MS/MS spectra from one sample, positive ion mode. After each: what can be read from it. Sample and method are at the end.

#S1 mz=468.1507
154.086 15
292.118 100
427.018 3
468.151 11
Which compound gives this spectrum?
Ion formula probably C21H26NO11+. Confidence 0.66. CE 20.
Annotated peaks: 154.086 = C8H12NO2+ | 292.118 = C15H18NO5+ | 468.151 = precursor

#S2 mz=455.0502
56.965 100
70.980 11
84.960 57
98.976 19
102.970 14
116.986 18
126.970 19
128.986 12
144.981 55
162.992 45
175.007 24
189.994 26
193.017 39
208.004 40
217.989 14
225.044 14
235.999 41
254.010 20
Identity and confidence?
Probably not a sample metabolite as such: calcium adduct ion, CaC17H19O12+. Confidence 0.67. CE 80.

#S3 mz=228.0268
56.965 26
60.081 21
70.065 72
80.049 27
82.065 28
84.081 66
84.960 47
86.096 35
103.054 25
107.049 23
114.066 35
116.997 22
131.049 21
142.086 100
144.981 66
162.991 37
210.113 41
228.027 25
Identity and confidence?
Fragments with one fitting formula: 131.049 C9H7O+, 103.054 C8H7+, 70.065 C4H8N+, 60.081 C3H10N+. CE 30.

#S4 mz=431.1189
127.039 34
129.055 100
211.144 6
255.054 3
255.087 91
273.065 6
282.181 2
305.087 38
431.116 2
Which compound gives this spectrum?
Ion formula probably C18H23O12+. This scan alone may not settle the call. Confidence 0.73. CE 15.
Annotated peaks: 127.039 = C6H7O3+ | 129.055 = C6H9O3+ | 255.087 = C12H15O6+ | 305.087 = C12H17O9+ | 431.116 = precursor

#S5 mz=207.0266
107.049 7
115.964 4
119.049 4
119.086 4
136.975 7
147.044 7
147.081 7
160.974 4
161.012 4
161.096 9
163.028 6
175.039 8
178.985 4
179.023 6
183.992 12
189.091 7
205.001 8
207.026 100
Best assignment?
Ion formula probably C8H8NaO5+. This scan alone may not settle the call. CE 20.

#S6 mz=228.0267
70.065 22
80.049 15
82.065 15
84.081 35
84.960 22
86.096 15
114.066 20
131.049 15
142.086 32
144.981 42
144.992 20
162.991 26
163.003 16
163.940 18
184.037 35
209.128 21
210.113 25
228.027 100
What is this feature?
Precursor loses CO2 to 184.037. Fragments with one fitting formula: 131.049 C9H7O+, 70.065 C4H8N+. CE 25.

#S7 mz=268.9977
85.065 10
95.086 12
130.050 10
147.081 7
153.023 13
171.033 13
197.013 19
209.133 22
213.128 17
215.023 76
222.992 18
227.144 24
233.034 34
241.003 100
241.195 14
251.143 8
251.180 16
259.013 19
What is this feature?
Precursor loses CO to 241.003, CH2O2 to 222.992. Fragments with one fitting formula: 85.065 C5H9O+. CE 20.

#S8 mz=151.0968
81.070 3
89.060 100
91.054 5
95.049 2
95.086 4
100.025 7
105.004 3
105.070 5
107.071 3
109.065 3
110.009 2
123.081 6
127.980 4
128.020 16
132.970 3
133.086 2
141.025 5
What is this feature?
[M+H]+ of C6H14O4, probably Triethylene glycol, OCCOCCOCCO. Class: Organooxygen compounds. Confidence 0.79. CE 20.
Annotated peaks: 89.060 = C4H9O2+ (piece *CCOCCO)
Ranked candidates for C6H14O4 [M+H]+: Triethylene glycol, OCCOCCOCCO (79%) | something else (21%)

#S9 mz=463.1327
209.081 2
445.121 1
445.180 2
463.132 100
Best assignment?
Ion formula probably C19H24N2NaO10+. This scan alone may not settle the call. Confidence 0.80. CE 10.
Annotated peaks: 209.081 = C11H13O4+ | 445.121 = C19H22N2NaO9+ loss of H2O | 463.132 = precursor

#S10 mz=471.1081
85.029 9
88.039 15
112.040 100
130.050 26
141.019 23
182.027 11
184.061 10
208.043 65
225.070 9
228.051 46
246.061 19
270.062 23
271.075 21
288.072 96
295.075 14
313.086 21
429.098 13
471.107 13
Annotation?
Ion formula probably C19H23N2O10S+. Confidence 0.55. CE 25.
Annotated peaks: 85.029 = C4H5O2+ | 88.039 = C3H6NO2+ | 112.040 = C5H6NO2+ | 130.050 = C5H8NO3+ | 141.019 = C6H5O4+ | 182.027 = C8H8NO2S+ | 184.061 = C8H10NO4+ | 208.043 = C10H10NO2S+ | 228.051 = C9H10NO6+ | 246.061 = C9H12NO7+ | 270.062 = C11H12NO7+ | 271.075 = C11H15N2O4S+ | 288.072 = C11H14NO8+ | 295.075 = C13H15N2O4S+ | 313.086 = C13H17N2O5S+ | 429.098 = C17H21N2O9S+ loss of C2H2O | 471.107 = precursor

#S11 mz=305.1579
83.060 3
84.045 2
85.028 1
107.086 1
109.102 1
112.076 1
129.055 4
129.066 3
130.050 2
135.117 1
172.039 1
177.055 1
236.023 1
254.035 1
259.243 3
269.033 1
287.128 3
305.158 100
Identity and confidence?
Fragments with one fitting formula: 135.117 C10H15+, 130.050 C5H8NO3+, 129.066 C5H9N2O2+, 129.055 C6H9O3+, 112.076 C6H10NO+, 109.102 C8H13+, 107.086 C8H11+, 85.028 C4H5O2+, 84.045 C4H6NO+, 83.060 C4H7N2+. CE 30.

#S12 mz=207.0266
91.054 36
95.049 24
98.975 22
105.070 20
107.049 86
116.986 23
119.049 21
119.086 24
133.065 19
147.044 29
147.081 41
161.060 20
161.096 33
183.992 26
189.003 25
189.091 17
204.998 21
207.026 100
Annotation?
Ion C8H8NaO5+, likely [M+Na]+ of C8H8O5; structure open. CE 25.

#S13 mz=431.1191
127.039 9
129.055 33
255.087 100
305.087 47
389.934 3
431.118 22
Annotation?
Ion formula probably C18H23O12+. This scan alone may not settle the call. Confidence 0.73. CE 10.
Annotated peaks: 127.039 = C6H7O3+ | 129.055 = C6H9O3+ | 255.087 = C12H15O6+ | 305.087 = C12H17O9+ | 431.118 = precursor

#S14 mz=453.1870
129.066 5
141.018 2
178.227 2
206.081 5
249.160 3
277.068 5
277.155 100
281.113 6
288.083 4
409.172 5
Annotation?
Ion C21H29N2O9+, likely [M+H]+ of C21H28N2O9; structure open. This scan alone may not settle the call. Confidence 0.85. CE 20.
Annotated peaks: 129.066 = C5H9N2O2+ | 206.081 = C11H12NO3+ | 277.155 = C15H21N2O3+ | 281.113 = C13H17N2O5+
Ranked candidates for C21H28N2O9 [M+H]+: CC(C)CC1NC(=O)C(Cc2ccc(OC3OC(C(=O)O)C(O)C(O)C3O)cc2)NC1=O (in silico) (17%) | something else (83%)

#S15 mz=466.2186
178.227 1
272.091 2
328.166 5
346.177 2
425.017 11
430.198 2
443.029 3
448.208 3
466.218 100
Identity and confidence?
Composition C22H32N3O8+; not identified further. This scan alone may not settle the call. CE 10.

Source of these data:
Study organism: Homo sapiens
Data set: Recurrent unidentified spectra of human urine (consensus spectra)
